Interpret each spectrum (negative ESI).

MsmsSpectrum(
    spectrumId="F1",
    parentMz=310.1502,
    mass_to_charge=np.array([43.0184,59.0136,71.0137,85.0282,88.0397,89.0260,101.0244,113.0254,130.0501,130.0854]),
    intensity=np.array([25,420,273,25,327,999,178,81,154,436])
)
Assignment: Best ion formula, uncertain: C12H24NO8-. (p = 0.83) The spectrum may be mixed. It comes off at 4.2 min.
Peak assignments: m/z 59.0136 C2H3O2- | m/z 71.0137 C3H3O2- | m/z 88.0397 C3H6NO2- | m/z 101.0244 C4H5O3- | m/z 113.0254 C5H5O3- | m/z 130.0501 C5H8NO3-

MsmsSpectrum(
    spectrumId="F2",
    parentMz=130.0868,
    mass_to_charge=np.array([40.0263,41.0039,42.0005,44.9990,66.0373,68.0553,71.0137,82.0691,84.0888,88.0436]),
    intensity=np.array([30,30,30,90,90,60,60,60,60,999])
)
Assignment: Ion formula C6H12NO2-; adduct and structure open. A better scan would help confirm this. Much of the strong signal is not assigned to this ion. It comes off at 4.2 min.

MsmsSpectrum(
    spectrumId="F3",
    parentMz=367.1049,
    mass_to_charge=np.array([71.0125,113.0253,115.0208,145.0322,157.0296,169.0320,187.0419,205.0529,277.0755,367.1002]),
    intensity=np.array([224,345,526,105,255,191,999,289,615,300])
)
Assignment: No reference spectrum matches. Formula: undetermined. Losses from the precursor: C6H10O5 to 205.0529, C6H12O6 to 187.0419. Small ions: 113.0253 C5H5O3-, 71.0125 C3H3O2-. Commonly read as 113.0253 (hexuronic acid or hexose fragment), though other structures fit. It comes off at 4.3 min.

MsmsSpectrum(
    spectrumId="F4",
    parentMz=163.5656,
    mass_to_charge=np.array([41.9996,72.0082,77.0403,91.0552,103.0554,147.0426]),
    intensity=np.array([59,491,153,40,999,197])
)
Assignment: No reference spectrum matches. Formula: undetermined. The spectrum may be mixed. It comes off at 4.1 min.

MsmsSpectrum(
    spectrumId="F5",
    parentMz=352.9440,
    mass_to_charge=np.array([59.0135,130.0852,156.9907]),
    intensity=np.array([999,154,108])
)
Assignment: Likely salt cluster ion: C6H12O10PK2-. (p = 0.95). It comes off at 4.4 min.

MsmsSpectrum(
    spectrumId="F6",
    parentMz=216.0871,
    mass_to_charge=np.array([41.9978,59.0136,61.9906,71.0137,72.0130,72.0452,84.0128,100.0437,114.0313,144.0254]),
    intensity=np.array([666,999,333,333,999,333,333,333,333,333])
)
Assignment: Ion formula C9H14NO5-; adduct and structure open. A better scan would help confirm this. (p = 0.94). It comes off at 4.4 min.
Peak assignments: m/z 41.9978 CNO- | m/z 59.0136 C2H3O2- | m/z 71.0137 C3H3O2- | m/z 72.0452 C3H6NO-

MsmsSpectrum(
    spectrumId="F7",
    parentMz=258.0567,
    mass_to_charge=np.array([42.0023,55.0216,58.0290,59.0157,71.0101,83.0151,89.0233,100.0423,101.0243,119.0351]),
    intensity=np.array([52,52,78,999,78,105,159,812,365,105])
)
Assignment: Best ion formula, uncertain: C8H15ClNO6-. The selected precursor is its M+2 isotope peak. It comes off at 4.1 min.

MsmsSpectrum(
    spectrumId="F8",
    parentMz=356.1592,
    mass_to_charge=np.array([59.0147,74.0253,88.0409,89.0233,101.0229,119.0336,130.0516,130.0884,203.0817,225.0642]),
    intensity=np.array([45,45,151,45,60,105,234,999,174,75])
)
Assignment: Best ion formula, uncertain: C13H26NO10-. This ion alone may not settle the call. (p = 0.75). It comes off at 4.2 min.
Peak assignments: m/z 59.0147 C2H3O2- | m/z 74.0253 C2H4NO2- | m/z 88.0409 C3H6NO2- | m/z 89.0233 C3H5O3- | m/z 101.0229 C4H5O3- | m/z 119.0336 C4H7O4- | m/z 130.0516 C5H8NO3- | m/z 130.0884 C6H12NO2-

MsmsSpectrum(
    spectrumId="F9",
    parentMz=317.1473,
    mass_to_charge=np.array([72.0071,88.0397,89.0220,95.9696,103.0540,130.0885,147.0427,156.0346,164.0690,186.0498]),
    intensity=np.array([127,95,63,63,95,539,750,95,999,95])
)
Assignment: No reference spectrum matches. Formula: undetermined. Small ions: 130.0885 C6H12NO2-, 88.0397 C3H6NO2-. It comes off at 4.2 min.

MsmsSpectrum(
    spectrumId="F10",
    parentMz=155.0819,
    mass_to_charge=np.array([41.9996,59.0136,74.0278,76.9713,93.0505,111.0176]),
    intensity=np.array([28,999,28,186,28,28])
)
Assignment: Best ion formula, uncertain: C7H11N2O2-. This ion alone may not settle the call. (p = 0.87) The spectrum may be mixed. It comes off at 4.3 min.
Peak assignments: m/z 59.0136 C2H3O2-

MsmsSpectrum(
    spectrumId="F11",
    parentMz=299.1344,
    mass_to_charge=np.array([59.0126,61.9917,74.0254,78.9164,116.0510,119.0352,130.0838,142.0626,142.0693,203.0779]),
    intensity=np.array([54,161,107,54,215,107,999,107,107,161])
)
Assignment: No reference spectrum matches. Formula: undetermined. Small ions: 116.0510 C8H6N-, 74.0254 C2H4NO2-, 59.0126 C2H3O2-. It comes off at 4.2 min.

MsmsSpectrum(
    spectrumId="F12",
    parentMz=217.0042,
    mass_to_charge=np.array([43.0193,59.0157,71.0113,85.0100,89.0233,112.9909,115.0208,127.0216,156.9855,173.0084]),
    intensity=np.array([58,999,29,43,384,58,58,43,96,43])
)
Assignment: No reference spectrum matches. Formula: undetermined. Small ions: 43.0193 C2H3O-. It comes off at 4.4 min.

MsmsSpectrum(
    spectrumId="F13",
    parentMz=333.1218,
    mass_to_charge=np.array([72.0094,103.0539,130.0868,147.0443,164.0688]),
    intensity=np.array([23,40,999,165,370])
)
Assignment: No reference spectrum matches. Tentative formulas, best first: C15H17N4O5- 0.24; C13H22N2O6P- 0.18. It comes off at 4.4 min.

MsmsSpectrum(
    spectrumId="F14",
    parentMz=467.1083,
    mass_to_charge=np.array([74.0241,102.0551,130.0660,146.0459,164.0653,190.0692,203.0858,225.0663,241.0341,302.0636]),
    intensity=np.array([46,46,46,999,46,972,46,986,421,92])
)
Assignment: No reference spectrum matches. Tentative formulas, best first: C27H19N2O4S- 0.10. It comes off at 4.2 min.

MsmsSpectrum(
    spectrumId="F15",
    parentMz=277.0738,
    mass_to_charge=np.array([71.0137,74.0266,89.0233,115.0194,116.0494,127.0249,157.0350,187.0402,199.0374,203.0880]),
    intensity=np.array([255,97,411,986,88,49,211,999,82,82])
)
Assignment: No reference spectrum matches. Tentative formulas, best first: C15H9N4O2- 0.26. Losses from the precursor: C6H10O5 to 115.0194. Small ions: 89.0233 C3H5O3-, 71.0137 C3H3O2-. Commonly read as 89.0233 (lactate), though other structures fit. It comes off at 4.3 min.

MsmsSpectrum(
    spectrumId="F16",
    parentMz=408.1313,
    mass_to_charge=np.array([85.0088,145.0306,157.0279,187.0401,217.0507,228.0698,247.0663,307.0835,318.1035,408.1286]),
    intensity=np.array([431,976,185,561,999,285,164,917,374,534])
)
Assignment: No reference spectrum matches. Formula: undetermined. Losses from the precursor: C6H12O6 to 228.0698. It comes off at 4.2 min.

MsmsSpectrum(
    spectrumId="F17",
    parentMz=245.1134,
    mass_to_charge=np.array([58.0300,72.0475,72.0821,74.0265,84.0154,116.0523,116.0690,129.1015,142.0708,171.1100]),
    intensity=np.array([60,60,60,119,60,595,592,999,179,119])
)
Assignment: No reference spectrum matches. Formula: undetermined. Losses from the precursor: C5H7NO3 to 116.0690. Small ions: 72.0821 C4H10N-, 58.0300 C2H4NO-. It comes off at 4.2 min.

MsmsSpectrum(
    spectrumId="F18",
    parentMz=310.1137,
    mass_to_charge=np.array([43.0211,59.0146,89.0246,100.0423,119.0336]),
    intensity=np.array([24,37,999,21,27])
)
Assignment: Best ion formula, uncertain: C11H20NO9-. (p = 0.70). It comes off at 4.2 min.
Peak assignments: m/z 89.0246 C3H5O3-

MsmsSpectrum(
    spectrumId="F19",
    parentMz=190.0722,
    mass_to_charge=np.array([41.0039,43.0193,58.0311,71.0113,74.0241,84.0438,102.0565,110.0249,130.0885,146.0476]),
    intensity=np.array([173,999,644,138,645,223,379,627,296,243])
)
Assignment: Tentatively N-lactoylthreonine, CC(O)C(=O)NC(C(=O)O)C(C)O (C7H13NO5, [M-H]-). Class: Carboxylic acids and derivatives. (p = 0.52). It comes off at 4.2 min.
Peak assignments: m/z 41.0039 C2HO- | m/z 43.0193 C2H3O- | m/z 58.0311 C2H4NO- | m/z 74.0241 C2H4NO2- | m/z 102.0565 C4H8NO2- | m/z 110.0249 C5H4NO2-
Ranked candidates for C7H13NO5 [M-H]-: N-lactoylthreonine, CC(O)C(=O)NC(C(=O)O)C(C)O (0.52) | something else (0.48)

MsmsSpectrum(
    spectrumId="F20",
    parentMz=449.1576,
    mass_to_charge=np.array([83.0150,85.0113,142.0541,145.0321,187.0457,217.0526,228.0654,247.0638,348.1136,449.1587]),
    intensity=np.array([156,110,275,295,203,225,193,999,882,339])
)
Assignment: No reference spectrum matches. Tentative formulas, best first: C18H29N2O9S- 0.27. Small ions: 83.0150 C4H3O2-. It comes off at 4.2 min.

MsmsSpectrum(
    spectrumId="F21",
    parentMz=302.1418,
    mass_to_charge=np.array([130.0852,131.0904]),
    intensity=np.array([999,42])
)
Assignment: Best ion formula, uncertain: C17H20NO4-. A better scan would help confirm this. Much of the strong signal is not assigned to this ion. It comes off at 4.4 min.

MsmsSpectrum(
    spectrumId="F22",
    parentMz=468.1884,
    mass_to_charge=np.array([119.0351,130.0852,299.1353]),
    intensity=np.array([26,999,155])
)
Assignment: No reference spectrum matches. Formula: undetermined. It comes off at 4.4 min.

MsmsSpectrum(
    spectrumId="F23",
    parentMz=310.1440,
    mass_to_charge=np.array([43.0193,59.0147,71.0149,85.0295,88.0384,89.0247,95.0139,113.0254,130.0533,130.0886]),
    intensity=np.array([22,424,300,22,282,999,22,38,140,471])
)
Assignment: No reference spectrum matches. Formula: undetermined. Small ions: 130.0886 C6H12NO2-, 71.0149 C3H3O2-, 59.0147 C2H3O2-. It comes off at 4.2 min.

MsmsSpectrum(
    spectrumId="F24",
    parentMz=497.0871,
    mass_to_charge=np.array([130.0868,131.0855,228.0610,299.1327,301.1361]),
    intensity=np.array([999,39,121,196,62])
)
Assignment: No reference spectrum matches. Tentative formulas, best first: C20H21N2O11S- 0.21. It comes off at 4.4 min.

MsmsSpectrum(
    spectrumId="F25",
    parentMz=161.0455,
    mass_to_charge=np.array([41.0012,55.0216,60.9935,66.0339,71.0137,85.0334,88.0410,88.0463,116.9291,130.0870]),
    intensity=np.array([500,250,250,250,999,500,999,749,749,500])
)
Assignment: Ion C6H9O5-, likely [M-H]- of C6H10O5; structure open. Much of the strong signal is not assigned to this ion. It comes off at 4.3 min.

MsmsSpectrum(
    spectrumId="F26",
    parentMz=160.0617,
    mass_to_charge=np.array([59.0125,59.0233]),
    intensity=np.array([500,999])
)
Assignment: Best ion formula, uncertain: C6H10NO4-. This ion alone may not settle the call. Much of the strong signal is not assigned to this ion. It comes off at 4.2 min.

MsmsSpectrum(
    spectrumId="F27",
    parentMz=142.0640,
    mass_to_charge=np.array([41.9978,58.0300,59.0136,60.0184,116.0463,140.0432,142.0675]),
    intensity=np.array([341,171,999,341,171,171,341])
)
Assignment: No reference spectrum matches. Formula: undetermined. Small ions: 58.0300 C2H4NO-. It comes off at 4.1 min.

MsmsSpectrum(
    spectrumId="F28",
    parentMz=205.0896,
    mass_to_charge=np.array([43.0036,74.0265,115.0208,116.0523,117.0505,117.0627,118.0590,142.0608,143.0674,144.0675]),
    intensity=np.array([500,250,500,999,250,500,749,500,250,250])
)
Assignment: Best ion formula, uncertain: C11H11N2O2-. The selected precursor is its M+2 isotope peak. It comes off at 4.2 min.

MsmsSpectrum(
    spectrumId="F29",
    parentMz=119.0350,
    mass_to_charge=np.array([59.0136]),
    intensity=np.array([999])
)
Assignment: Ion formula C4H7O4-; adduct and structure open. (p = 1.00). It comes off at 4.1 min.
Peak assignments: m/z 59.0136 C2H3O2-

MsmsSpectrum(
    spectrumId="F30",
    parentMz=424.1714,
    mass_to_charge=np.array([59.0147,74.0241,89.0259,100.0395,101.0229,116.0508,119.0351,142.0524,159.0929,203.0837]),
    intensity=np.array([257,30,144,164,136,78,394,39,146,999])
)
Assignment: Best ion formula, uncertain: C19H26N3O8-. (p = 0.67). It comes off at 4.2 min.
Peak assignments: m/z 59.0147 C2H3O2- | m/z 89.0259 C3H5O3- | m/z 100.0395 C4H6NO2- | m/z 116.0508 C8H6N- | m/z 119.0351 C4H7O4- | m/z 159.0929 C10H11N2- | m/z 203.0837 C11H11N2O2-

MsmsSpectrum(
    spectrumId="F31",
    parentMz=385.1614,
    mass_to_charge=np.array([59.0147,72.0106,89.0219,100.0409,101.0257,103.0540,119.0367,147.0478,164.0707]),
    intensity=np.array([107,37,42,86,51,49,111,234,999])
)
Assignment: Best ion formula, uncertain: C17H25N2O8-. (p = 0.59). It comes off at 4.1 min.
Peak assignments: m/z 59.0147 C2H3O2- | m/z 100.0409 C4H6NO2- | m/z 101.0257 C4H5O3- | m/z 103.0540 C8H7- | m/z 164.0707 C9H10NO2-

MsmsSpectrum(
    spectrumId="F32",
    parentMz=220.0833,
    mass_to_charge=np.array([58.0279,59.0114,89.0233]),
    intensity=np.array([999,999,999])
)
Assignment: Ion C8H14NO6-, likely [M-H]- of C8H15NO6; structure open. Much of the strong signal is not assigned to this ion. It comes off at 4.4 min.

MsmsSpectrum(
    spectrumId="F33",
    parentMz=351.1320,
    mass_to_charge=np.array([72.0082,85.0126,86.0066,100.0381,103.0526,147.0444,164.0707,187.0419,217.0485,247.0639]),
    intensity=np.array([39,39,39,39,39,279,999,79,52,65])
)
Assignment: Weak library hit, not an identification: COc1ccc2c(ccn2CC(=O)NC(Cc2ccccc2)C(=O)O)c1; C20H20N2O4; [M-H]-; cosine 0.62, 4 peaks. Tentative formulas, best first: C15H19N4O6- 0.21. It comes off at 4.1 min.

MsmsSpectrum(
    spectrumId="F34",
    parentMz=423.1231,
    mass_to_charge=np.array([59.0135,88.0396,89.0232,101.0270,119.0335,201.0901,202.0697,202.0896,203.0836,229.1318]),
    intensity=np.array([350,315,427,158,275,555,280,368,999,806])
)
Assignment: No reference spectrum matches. Formula: undetermined. Small ions: 89.0232 C3H5O3-, 88.0396 C3H6NO2-, 59.0135 C2H3O2-. Commonly read as 89.0232 (lactate), though other structures fit. It comes off at 4.3 min.

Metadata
Organism or sample type: Homo sapiens
MS platform: ABI Sciex 6600 TripleTOF
Preparation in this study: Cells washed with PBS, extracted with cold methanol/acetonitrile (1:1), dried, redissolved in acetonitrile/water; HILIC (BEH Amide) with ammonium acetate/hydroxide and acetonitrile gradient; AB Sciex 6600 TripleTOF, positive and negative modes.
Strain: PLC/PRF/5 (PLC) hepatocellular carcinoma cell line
Material: Cultured cells
Genotype: wild type
Sample: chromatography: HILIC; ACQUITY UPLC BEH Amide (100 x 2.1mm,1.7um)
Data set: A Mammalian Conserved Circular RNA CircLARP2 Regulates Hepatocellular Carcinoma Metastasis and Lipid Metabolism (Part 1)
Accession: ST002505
